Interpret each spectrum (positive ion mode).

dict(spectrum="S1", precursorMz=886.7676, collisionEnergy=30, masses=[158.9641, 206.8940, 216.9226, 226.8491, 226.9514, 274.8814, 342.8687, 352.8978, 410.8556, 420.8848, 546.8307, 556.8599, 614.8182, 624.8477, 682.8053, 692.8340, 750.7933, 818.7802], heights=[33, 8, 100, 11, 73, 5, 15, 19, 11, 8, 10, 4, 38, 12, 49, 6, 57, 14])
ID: Probably not a sample metabolite as such: salt cluster ion, C11H11O22Cl2Na14+. Estimated probability 0.57.

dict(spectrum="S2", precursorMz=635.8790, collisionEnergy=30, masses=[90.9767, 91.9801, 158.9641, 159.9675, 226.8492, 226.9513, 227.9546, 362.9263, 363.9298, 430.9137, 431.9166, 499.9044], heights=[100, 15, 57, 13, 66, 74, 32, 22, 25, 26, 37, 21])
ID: Likely inorganic or metal-containing ion. Estimated probability 0.80.

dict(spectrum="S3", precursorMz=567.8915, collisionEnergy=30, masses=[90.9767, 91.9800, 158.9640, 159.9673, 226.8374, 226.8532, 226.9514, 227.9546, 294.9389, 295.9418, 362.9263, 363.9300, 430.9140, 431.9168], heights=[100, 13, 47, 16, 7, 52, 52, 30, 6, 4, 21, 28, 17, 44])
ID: Likely inorganic or metal-containing ion. Estimated probability 0.80.

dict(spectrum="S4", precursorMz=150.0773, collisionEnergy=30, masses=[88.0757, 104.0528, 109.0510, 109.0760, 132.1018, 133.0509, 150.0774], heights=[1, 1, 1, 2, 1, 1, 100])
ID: Ion formula C6H8N5+; adduct and structure open.

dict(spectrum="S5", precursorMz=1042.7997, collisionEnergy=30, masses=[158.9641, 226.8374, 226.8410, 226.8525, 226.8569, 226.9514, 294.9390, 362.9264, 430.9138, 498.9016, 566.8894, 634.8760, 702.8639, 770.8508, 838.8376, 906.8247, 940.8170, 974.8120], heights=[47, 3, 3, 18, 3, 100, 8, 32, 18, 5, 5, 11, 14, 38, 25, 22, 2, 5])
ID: Probably not a sample metabolite as such: salt cluster ion, C12H19O31P2Na14+. Estimated probability 0.92.

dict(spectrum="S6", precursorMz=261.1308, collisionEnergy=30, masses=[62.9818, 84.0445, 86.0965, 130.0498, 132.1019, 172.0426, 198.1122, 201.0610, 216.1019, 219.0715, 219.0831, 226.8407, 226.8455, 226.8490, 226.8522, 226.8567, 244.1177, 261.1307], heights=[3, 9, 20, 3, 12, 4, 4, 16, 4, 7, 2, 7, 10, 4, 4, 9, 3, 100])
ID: Mass differences fit C3H6 to 219.0831. By mass alone: 132.1019 C6H14NO2+, 86.0965 C5H12N+, 84.0445 C4H6NO+. No formula scored well. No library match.

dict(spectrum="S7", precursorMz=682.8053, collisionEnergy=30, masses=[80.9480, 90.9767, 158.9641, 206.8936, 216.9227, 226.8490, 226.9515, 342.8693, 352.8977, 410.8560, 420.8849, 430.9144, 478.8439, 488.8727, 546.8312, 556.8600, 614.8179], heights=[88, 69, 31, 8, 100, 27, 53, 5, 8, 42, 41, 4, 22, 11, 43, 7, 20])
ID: Likely inorganic or metal-containing ion. Estimated probability 0.80.

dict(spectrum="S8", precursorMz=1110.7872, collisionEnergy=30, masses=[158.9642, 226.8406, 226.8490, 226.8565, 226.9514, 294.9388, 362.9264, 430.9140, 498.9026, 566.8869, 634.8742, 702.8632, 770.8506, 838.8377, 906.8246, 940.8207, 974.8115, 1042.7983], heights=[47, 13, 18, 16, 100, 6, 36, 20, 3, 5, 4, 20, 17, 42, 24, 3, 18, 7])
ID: Probably not a sample metabolite as such: salt cluster ion, C16H12O28F6Na15+. Estimated probability 0.93.

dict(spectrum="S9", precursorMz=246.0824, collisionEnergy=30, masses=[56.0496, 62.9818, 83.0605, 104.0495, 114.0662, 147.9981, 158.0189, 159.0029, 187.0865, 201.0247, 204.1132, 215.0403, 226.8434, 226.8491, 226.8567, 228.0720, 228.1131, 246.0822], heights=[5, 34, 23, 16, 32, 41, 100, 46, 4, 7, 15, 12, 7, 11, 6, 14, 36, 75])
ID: Mass differences fit H2O to 228.0720, CH5N to 215.0403. By mass alone: 114.0662 C4H8N3O+. No formula scored well. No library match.

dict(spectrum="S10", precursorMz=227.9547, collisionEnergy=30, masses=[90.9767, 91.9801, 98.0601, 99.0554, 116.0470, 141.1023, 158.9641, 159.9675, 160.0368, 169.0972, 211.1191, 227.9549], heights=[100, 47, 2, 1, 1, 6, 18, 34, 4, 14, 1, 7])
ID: Likely inorganic or metal-containing ion. Estimated probability 0.80.

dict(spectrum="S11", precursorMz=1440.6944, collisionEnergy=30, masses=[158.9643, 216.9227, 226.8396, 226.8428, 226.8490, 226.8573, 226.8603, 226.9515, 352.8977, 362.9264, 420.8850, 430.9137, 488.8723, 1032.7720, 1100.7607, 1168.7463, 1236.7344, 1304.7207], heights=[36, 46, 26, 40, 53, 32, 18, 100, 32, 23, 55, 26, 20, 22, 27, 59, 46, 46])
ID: Probably not a sample metabolite as such: salt cluster ion, C20O20ClF30Na12+. Estimated probability 0.58.

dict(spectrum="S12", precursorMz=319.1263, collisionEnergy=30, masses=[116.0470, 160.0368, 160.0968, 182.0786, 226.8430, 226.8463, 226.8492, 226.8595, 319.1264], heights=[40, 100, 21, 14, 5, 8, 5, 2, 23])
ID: Mass differences fit C8H13NO5 to 116.0470. By mass alone: 160.0968 C7H14NO3+. Formula candidates: C14H20N2NaO5+ 0.09. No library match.

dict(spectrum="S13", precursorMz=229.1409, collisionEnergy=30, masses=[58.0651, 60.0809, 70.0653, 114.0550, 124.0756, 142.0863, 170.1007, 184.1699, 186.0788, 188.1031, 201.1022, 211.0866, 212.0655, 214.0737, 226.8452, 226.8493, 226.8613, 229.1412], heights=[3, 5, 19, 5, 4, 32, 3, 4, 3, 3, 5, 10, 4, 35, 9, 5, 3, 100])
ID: By mass alone: 70.0653 C4H8N+, 60.0809 C3H10N+, 58.0651 C3H8N+. No formula scored well. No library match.

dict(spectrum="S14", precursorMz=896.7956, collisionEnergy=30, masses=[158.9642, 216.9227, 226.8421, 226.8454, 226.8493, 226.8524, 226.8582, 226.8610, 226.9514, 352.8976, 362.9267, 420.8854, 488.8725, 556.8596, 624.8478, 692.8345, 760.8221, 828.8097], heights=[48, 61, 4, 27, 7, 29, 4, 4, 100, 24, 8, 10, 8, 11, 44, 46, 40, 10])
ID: Probably not a sample metabolite as such: salt cluster ion, C12H12O24ClNa14+. Estimated probability 0.70.

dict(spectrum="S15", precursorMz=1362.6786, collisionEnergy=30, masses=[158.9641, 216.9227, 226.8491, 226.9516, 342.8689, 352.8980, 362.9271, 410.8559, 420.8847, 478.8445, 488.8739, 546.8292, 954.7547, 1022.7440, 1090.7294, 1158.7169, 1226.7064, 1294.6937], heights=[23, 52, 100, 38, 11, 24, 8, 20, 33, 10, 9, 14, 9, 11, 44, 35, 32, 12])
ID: Probably not a sample metabolite as such: salt cluster ion, C18O18Cl2F27Na12+. Estimated probability 0.57.

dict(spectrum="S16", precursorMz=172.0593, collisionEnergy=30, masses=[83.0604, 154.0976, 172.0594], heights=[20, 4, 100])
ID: Likely formula C6H7N5 ([M+Na]+, ion C6H7N5Na+). This ion alone may not settle the call. Estimated probability 0.82.
Peak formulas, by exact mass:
- 83.0604 = C4H7N2+ (loss of C2N3Na)
- 172.0594 = precursor

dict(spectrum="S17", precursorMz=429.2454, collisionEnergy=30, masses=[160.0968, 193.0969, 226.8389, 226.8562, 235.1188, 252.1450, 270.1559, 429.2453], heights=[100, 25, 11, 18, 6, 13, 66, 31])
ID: By mass alone: 160.0968 C7H14NO3+. No formula scored well. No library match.

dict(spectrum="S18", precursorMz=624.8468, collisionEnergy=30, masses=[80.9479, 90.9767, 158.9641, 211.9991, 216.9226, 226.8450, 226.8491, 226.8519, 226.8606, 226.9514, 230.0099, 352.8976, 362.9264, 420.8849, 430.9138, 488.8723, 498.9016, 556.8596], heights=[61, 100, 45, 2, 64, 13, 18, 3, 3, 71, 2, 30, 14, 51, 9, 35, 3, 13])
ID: Likely inorganic or metal-containing ion. Estimated probability 0.80.

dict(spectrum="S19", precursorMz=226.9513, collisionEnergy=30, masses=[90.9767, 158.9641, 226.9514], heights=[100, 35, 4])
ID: Probably not a sample metabolite as such: salt cluster ion, C3HO4F3Na3+. Estimated probability 0.97.

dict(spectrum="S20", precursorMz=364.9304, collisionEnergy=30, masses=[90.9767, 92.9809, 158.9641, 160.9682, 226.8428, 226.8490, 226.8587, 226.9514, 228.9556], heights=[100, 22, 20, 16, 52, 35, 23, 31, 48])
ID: Likely inorganic or metal-containing ion. Estimated probability 0.80.

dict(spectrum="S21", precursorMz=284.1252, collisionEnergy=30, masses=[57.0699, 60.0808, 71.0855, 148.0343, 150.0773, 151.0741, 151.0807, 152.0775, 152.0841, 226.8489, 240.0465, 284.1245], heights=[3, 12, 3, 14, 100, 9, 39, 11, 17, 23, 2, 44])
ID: By mass alone: 150.0773 C6H8N5+, 60.0808 C3H10N+. No formula scored well. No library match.

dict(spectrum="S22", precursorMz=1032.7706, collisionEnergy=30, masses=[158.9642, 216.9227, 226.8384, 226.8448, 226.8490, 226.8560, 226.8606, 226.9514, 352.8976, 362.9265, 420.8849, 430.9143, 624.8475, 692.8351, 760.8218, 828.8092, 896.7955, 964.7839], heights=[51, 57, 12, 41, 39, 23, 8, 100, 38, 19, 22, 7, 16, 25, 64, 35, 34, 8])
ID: Probably not a sample metabolite as such: salt cluster ion, C14O14ClF21Na9+. Estimated probability 0.56.

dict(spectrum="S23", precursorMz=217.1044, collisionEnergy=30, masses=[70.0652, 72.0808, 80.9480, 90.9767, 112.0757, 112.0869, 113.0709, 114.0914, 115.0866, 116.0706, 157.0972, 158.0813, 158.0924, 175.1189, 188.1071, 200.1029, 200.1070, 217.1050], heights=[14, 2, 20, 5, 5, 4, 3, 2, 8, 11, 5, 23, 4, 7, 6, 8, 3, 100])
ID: Likely inorganic or metal-containing ion. A better scan would help confirm this. Estimated probability 0.78.

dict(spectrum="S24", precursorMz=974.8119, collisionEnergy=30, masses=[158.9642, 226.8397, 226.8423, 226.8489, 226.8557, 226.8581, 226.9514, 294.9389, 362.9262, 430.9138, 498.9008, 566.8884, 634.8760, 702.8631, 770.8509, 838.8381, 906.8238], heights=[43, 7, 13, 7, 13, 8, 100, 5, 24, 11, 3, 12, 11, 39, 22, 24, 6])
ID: Probably not a sample metabolite as such: salt cluster ion, C14H14O28Na15+. Estimated probability 0.55.

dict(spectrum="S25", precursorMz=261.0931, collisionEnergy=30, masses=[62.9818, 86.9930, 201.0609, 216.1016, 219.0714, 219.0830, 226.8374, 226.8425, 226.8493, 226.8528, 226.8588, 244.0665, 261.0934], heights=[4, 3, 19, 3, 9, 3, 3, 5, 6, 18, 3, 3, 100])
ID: Mass differences fit NH3 to 244.0665, C2H2O to 219.0830. No formula scored well. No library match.
